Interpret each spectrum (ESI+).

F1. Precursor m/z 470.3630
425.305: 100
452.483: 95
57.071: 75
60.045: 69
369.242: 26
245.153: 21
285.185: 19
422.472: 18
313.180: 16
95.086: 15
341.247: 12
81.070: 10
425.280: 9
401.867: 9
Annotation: Ion formula probably C30H48NO3+. CE 30.

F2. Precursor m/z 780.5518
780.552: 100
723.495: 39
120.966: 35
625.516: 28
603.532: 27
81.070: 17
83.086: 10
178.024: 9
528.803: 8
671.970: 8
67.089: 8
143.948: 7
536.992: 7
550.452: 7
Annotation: Ion formula probably C42H80NNaO8P+. CE 30.
Assigned peaks: m/z 780.552 C42H80NNaO8P+ (precursor); m/z 723.495 C39H73NaO8P+ (loss of C3H7N); m/z 603.532 C37H72NaO4+; m/z 178.024 C3H10NNaO4P+; m/z 83.086 C6H11+; m/z 81.070 C6H9+

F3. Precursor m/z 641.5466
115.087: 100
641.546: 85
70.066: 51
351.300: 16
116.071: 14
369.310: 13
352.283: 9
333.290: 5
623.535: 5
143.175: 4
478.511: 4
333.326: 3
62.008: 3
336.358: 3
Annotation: Likely formula C37H72N2O6 ([M+H]+, ion C37H73N2O6+). Class: Carboxylic acids and derivatives. Estimated probability 0.81. CE 30.
Assigned peaks: m/z 641.546 C37H73N2O6+ (precursor); m/z 333.290 C21H37N2O+; m/z 116.071 C5H10NO2+; m/z 115.087 C5H11N2O+; m/z 70.066 C4H8N+

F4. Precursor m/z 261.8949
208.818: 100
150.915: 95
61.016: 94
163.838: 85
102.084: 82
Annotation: Likely inorganic or metal-containing ion. Estimated probability 0.65. CE 30.

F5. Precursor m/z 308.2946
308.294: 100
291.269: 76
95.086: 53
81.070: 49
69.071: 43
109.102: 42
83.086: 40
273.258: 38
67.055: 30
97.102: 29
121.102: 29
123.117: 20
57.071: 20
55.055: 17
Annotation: Likely formula C20H37NO ([M+H]+, ion C20H38NO+). Estimated probability 0.84. CE 30.
Assigned peaks: m/z 308.294 C20H38NO+ (precursor); m/z 291.269 C20H35O+ (loss of NH3); m/z 273.258 C20H33+ (loss of H2O + NH3); m/z 123.117 C9H15+; m/z 121.102 C9H13+; m/z 109.102 C8H13+; m/z 97.102 C7H13+; m/z 95.086 C7H11+; m/z 83.086 C6H11+; m/z 81.070 C6H9+; m/z 69.071 C5H9+; m/z 67.055 C5H7+; m/z 57.071 C4H9+; m/z 55.055 C4H7+

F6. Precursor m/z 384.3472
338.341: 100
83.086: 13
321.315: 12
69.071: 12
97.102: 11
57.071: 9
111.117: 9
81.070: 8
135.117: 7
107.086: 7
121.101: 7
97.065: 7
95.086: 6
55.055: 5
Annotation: Composition C23H46NO3+; not identified further. CE 30.

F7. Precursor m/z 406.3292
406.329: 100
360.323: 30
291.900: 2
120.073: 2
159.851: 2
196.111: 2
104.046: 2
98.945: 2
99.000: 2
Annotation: Composition C23H45NNaO3+; not identified further. This ion alone may not settle the call. CE 30.

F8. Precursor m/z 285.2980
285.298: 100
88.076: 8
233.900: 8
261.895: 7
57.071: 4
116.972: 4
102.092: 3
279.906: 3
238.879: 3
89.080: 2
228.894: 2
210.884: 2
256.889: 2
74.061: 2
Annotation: Low-mass fragments fit 74.061 C3H8NO+. CE 30.

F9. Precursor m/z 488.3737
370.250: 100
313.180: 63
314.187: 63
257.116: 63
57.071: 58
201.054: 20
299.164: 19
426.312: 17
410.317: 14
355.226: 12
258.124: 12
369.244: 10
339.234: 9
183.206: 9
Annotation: Likely formula C30H46O4 ([M+NH4]+, ion C30H50NO4+). CE 30.

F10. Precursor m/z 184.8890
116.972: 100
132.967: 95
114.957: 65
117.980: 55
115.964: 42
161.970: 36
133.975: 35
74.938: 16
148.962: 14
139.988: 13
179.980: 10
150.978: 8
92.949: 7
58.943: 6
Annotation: Likely inorganic or metal-containing ion. Estimated probability 0.80. CE 30.

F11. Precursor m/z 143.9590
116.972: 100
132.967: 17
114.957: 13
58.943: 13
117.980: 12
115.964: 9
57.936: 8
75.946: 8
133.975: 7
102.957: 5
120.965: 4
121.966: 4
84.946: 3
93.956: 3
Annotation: Likely inorganic or metal-containing ion. Estimated probability 0.80. CE 30.

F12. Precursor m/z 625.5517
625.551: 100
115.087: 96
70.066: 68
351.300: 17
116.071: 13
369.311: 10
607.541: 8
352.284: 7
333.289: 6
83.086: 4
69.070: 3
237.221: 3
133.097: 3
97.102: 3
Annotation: Tentatively CCCCCCCCCCCCCCCC(=O)OC(CCCCCCCCCCCCC)CC(=O)NC(CCCN)C(=O)O or a related isomer (C37H72N2O5, [M+H]+). Estimated probability 0.52. CE 30.
Assigned peaks: m/z 625.551 C37H73N2O5+ (precursor); m/z 607.541 C37H71N2O4+ (loss of H2O); m/z 116.071 C5H10NO2+; m/z 115.087 C5H11N2O+; m/z 70.066 C4H8N+
Candidates for C37H72N2O5 [M+H]+, with the chance of each: CCCCCCCCCCCCCCCC(=O)OC(CCCCCCCCCCCCC)CC(=O)NC(CCCN)C(=O)O (0.42); CCCCCCCCCCCCCCCC(=O)OC(CCCCCCCC)CCCCCCC(=O)NC(CCCN)C(=O)O (0.04); not listed (0.54)

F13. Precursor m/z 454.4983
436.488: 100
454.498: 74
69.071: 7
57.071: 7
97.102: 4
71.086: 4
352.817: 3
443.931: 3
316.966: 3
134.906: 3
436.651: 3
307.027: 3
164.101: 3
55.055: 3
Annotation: Composition C30H64NO+; not identified further. CE 30.

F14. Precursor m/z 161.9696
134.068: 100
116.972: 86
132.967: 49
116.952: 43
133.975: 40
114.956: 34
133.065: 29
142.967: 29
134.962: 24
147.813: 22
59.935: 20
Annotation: Likely inorganic or metal-containing ion. Estimated probability 0.80. CE 30.

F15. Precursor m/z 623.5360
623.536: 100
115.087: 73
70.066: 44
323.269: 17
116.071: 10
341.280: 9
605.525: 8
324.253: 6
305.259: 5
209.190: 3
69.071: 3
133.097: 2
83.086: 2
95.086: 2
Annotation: Likely formula C37H70N2O5 ([M+H]+, ion C37H71N2O5+). Estimated probability 0.98. CE 30.
Assigned peaks: m/z 623.536 C37H71N2O5+ (precursor); m/z 324.253 C19H34NO3+; m/z 209.190 C14H25O+; m/z 116.071 C5H10NO2+; m/z 115.087 C5H11N2O+; m/z 70.066 C4H8N+
Candidates for C37H70N2O5 [M+H]+, with the chance of each: CCCCCCC=CCCCCCCCCCC(=O)OC(CCCCCC)CCCCCCC(=O)NC(CCCN)C(=O)O (in silico) (0.09); CCCCCCCCC=CCCCCCCCC(=O)OC(CCCCCCCCCCC)CC(=O)NC(CCCN)C(=O)O (in silico) (0.04); not listed (0.87)

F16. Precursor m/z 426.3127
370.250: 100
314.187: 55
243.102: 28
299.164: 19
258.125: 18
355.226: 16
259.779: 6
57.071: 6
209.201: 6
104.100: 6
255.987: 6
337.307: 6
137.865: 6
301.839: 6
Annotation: Ranked ion formulas (unconfirmed): C26H40N3O2+, score 0.11. CE 30.

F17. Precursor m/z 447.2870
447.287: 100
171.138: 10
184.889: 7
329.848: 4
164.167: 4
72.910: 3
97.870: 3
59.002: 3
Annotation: Composition C28H40NaO3+; not identified further. This ion alone may not settle the call. CE 30.

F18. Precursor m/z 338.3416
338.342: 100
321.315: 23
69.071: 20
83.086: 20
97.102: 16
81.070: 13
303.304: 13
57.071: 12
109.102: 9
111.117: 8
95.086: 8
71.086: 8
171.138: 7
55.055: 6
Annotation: Tentatively the lipid FA 22:1 amide (C22H43NO, [M+H]+). Estimated probability 0.57. CE 30.
Assigned peaks: m/z 338.342 C22H44NO+ (precursor); m/z 111.117 C8H15+; m/z 109.102 C8H13+; m/z 97.102 C7H13+; m/z 95.086 C7H11+; m/z 83.086 C6H11+; m/z 81.070 C6H9+; m/z 71.086 C5H11+; m/z 69.071 C5H9+; m/z 57.071 C4H9+; m/z 55.055 C4H7+

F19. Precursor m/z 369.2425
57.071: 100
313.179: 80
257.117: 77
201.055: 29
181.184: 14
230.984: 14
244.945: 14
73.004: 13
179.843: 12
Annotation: Likely formula C24H32O3 ([M+H]+, ion C24H33O3+). CE 30.

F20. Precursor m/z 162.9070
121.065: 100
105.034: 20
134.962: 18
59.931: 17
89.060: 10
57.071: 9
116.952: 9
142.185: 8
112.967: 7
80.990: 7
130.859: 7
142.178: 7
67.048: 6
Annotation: Not annotated. CE 30.

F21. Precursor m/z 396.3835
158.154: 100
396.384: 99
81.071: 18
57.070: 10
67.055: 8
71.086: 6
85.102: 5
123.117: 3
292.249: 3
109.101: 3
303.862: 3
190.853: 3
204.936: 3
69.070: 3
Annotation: Tentatively N-octyl-5-oxoheptadecanamide, CCCCCCCCCCCCC(=O)CCCC(=O)NCCCCCCCC or a related isomer (C25H49NO2, [M+H]+). Estimated probability 0.51. CE 30.
Assigned peaks: m/z 396.384 C25H50NO2+ (precursor); m/z 158.154 C9H20NO+; m/z 85.102 C6H13+; m/z 81.071 C6H9+; m/z 71.086 C5H11+; m/z 67.055 C5H7+; m/z 57.070 C4H9+

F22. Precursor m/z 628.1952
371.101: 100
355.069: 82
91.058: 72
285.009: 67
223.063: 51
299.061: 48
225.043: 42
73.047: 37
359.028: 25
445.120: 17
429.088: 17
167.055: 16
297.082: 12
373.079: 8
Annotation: Likely siloxane background ion. Estimated probability 0.95. CE 30.

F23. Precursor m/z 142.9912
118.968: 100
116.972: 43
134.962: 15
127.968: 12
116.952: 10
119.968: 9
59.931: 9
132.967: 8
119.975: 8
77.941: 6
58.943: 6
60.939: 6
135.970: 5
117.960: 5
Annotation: Likely inorganic or metal-containing ion. Estimated probability 0.80. CE 30.

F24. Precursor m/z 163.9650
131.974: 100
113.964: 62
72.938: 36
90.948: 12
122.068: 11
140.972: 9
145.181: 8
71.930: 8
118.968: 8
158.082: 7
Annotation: Likely inorganic or metal-containing ion. Estimated probability 0.80. CE 30.

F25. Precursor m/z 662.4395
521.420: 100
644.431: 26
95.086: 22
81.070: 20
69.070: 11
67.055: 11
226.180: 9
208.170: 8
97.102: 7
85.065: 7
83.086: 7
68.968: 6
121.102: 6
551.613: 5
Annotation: Losses from the precursor: H2O to 644.431. Low-mass fragments fit 121.102 C9H13+, 97.102 C7H13+, 95.086 C7H11+, 85.065 C5H9O+, 83.086 C6H11+, 81.070 C6H9+, 69.070 C5H9+, 67.055 C5H7+. CE 30.

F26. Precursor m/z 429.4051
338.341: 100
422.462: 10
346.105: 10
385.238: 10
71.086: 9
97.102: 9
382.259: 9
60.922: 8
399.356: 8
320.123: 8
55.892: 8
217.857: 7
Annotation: Ion formula probably C25H53N2O3+. CE 30.

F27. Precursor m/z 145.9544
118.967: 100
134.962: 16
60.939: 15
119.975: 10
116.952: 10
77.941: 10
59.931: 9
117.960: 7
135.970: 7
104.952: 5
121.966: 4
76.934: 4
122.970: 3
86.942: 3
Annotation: Likely inorganic or metal-containing ion. Estimated probability 0.80. CE 30.

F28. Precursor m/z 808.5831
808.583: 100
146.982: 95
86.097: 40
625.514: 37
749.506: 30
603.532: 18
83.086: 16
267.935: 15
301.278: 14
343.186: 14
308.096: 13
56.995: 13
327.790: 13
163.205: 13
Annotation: Likely the lipid PC 36:2 (C44H84NO8P, [M+Na]+). Estimated probability 0.72. CE 30.
Assigned peaks: m/z 808.583 C44H84NNaO8P+ (precursor); m/z 301.278 C21H35N+•; m/z 146.982 C2H5NaO4P+; m/z 86.097 C5H12N+; m/z 83.086 C6H11+; m/z 56.995 H2NaO2+

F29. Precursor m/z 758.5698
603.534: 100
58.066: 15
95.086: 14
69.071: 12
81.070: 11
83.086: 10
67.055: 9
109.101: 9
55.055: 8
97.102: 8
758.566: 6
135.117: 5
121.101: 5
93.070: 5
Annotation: Composition C42H81NO8P+; not identified further. CE 30.
